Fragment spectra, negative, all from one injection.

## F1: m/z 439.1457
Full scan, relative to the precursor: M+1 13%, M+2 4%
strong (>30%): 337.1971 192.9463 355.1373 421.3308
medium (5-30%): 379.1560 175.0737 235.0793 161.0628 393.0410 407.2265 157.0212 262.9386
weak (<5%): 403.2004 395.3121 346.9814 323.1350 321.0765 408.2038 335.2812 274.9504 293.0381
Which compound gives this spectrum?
Ion formula probably C17H27O13-. This scan alone may not settle the call. Some main peaks are unassigned, so the spectrum may be mixed. Eluted at 1578 s. Energy setting: 35.

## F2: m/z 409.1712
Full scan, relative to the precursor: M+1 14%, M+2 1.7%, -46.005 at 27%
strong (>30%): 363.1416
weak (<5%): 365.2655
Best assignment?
The ion is C17H29O11-. This scan alone may not settle the call. Some main peaks are unassigned, so the spectrum may be mixed. Eluted at 1570 s. Energy setting: 35.

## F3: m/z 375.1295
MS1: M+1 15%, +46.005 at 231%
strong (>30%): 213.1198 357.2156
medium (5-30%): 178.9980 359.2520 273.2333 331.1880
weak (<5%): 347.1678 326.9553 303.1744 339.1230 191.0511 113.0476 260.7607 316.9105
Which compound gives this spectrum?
Ion formula probably C16H23O10-. This scan alone may not settle the call. Eluted at 1635 s. Energy setting: 35.

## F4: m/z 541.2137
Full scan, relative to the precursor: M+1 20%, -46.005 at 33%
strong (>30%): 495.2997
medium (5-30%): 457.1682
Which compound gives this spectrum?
Ion formula probably C22H37O15-. This scan alone may not settle the call. Some main peaks are unassigned, so the spectrum may be mixed. Eluted at 1614 s. Energy setting: 35.

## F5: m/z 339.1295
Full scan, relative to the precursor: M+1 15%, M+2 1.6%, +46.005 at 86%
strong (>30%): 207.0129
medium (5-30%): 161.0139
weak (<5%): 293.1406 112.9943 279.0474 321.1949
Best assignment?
Ion formula probably C13H23O10-. This ion alone may not settle the call. Eluted at 1564 s. Energy setting: 35.

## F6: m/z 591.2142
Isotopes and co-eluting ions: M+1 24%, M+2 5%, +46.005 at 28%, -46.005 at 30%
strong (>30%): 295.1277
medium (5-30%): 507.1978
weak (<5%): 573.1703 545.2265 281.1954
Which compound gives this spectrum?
Candidate ion formulas, none certain: C24H39N4O9S2- 0.16. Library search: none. Eluted at 1620 s. Energy setting: 35.

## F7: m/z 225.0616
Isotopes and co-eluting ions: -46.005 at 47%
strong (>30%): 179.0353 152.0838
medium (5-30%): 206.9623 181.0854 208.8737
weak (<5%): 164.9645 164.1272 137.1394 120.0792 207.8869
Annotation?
Ion formula probably C7H13O8-. This scan alone may not settle the call. Some main peaks are unassigned, so the spectrum may be mixed. Eluted at 1586 s. Energy setting: 35.

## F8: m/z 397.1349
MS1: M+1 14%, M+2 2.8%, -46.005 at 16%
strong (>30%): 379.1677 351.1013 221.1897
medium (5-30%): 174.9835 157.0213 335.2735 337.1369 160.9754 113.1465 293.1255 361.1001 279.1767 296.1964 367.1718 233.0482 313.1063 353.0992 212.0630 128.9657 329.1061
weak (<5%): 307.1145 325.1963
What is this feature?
Ion formula probably C15H25O12-. This ion alone may not settle the call. Some main peaks are unassigned, so the spectrum may be mixed. Eluted at 1612 s. Energy setting: 35.

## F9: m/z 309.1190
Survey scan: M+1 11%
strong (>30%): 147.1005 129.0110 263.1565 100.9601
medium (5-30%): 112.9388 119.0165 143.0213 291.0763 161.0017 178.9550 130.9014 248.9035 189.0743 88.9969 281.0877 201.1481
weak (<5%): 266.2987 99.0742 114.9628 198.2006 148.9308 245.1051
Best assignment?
Ion formula probably C12H21O9-. This scan alone may not settle the call. Some main peaks are unassigned, so the spectrum may be mixed. Eluted at 1575 s. Energy setting: 35.

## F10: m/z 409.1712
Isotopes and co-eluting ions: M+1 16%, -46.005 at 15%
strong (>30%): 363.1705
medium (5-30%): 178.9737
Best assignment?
Ion formula probably C17H29O11-. This scan alone may not settle the call. Eluted at 1598 s. Energy setting: 35.

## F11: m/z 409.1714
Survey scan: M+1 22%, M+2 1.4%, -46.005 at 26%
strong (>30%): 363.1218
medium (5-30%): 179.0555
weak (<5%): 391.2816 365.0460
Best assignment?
The ion is C17H29O11-. This scan alone may not settle the call. Some main peaks are unassigned, so the spectrum may be mixed. Eluted at 1574 s. Energy setting: 35.

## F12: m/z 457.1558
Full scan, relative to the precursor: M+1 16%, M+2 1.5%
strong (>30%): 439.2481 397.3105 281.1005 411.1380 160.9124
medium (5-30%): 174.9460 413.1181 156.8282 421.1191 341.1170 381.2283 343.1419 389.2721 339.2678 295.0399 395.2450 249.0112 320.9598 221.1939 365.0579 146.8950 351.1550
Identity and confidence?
Ion formula probably C17H29O14-. This scan alone may not settle the call. Some main peaks are unassigned, so the spectrum may be mixed. Eluted at 1616 s. Energy setting: 35.

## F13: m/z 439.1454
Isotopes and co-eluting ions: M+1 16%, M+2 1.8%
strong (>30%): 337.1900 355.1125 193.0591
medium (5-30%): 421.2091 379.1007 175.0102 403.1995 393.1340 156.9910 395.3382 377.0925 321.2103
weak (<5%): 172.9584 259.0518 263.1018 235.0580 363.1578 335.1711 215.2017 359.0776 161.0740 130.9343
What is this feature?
Ion formula probably C17H27O13-. This scan alone may not settle the call. Some main peaks are unassigned, so the spectrum may be mixed. Eluted at 1583 s. Energy setting: 35.

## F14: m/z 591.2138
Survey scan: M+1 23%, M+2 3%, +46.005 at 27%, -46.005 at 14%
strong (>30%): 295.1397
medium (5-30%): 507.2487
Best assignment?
Candidate ion formulas, none certain: C33H33F2N2O4S- 0.38. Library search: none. Eluted at 1628 s. Energy setting: 35.

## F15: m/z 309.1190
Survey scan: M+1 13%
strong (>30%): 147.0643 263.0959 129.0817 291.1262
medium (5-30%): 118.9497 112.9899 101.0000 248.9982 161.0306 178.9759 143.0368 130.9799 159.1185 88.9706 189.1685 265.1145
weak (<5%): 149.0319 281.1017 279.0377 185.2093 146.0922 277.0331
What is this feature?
Ion formula probably C12H21O9-. This scan alone may not settle the call. Some main peaks are unassigned, so the spectrum may be mixed. Eluted at 1572 s. Energy setting: 35.

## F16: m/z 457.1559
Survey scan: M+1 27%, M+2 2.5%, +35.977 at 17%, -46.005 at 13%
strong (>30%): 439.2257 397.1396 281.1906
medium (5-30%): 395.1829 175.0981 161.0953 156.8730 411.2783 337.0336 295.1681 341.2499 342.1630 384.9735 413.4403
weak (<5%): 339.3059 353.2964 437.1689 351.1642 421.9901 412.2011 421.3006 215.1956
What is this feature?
Ion formula probably C17H29O14-. This scan alone may not settle the call. Some main peaks are unassigned, so the spectrum may be mixed. Eluted at 1611 s. Energy setting: 35.

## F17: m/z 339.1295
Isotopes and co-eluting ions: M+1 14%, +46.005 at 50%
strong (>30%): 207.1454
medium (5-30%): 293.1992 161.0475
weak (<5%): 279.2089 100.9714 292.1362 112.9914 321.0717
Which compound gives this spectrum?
Ion formula probably C13H23O10-. This ion alone may not settle the call. Some main peaks are unassigned, so the spectrum may be mixed. Eluted at 1562 s. Energy setting: 35.

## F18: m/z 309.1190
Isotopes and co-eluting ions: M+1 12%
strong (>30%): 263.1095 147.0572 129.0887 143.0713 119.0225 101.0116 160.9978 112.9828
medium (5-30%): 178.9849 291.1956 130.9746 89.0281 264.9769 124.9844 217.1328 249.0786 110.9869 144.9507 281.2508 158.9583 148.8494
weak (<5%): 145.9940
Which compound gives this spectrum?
Ion formula probably C12H21O9-. Some main peaks are unassigned, so the spectrum may be mixed. Eluted at 1601 s. Energy setting: 35.

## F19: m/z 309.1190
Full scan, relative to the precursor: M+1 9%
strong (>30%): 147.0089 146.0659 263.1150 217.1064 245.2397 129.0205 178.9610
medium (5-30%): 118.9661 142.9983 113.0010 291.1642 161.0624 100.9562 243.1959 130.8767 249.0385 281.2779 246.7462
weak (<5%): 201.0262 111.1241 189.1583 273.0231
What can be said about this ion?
Ion formula probably C12H21O9-. Eluted at 1629 s. Energy setting: 35.

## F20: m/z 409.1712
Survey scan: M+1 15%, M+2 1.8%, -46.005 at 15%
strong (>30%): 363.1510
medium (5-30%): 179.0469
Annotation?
Ion formula probably C17H29O11-. This scan alone may not settle the call. Some main peaks are unassigned, so the spectrum may be mixed. Eluted at 1595 s. Energy setting: 35.

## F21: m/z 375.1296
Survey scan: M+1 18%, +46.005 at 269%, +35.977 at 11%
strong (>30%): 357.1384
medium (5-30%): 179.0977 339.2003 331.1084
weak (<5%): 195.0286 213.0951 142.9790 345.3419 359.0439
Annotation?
The ion is C16H23O10-. This ion alone may not settle the call. Some main peaks are unassigned, so the spectrum may be mixed. Eluted at 1582 s. Energy setting: 35.

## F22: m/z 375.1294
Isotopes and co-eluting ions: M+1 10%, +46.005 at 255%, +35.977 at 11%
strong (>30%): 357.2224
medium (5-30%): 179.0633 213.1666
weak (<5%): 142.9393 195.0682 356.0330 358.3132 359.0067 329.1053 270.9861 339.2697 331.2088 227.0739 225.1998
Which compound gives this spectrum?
The ion is C16H23O10-. This ion alone may not settle the call. Some main peaks are unassigned, so the spectrum may be mixed. Eluted at 1585 s. Energy setting: 35.

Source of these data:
Listed for the study as a whole: Petroselinum crispum, blank sample
Instrument: LTQ-FT (Thermo Fisher Scientific)
Run details: tissue: shoot; organism: Petroselinum crispum; treatment: greenhouse grown
Project: LC-MS analysis of parsley
Repository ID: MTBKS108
